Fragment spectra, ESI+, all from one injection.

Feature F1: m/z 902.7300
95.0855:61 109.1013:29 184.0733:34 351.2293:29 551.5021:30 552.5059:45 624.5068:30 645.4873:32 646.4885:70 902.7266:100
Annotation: Fragments with one fitting formula: 109.1013 C8H13+, 95.0855 C7H11+. Formula: undetermined. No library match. Retention 67.0 min.

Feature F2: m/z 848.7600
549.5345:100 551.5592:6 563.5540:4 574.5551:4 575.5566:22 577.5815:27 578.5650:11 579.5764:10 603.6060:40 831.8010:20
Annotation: Tentative composition C53H100NO6+. What was isolated is the M+2 isotope of that ion. Retention 67.1 min.

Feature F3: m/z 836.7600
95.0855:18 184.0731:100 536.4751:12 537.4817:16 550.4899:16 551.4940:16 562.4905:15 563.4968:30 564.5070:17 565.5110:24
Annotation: Fragments with one fitting formula: 95.0855 C7H11+. Formula: undetermined. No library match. Retention 67.1 min.

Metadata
Organism or sample type: Homo sapiens
MS platform: LTQ Orbitrap Velos
Preparation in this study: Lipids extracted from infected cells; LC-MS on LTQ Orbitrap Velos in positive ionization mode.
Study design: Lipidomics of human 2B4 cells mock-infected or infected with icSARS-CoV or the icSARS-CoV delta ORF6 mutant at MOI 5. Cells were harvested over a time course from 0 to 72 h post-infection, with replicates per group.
Treatment: mock infection
Dose: MOI 5
Time: 12 h post-infection
Strain: 2B4
Material: cells
Method: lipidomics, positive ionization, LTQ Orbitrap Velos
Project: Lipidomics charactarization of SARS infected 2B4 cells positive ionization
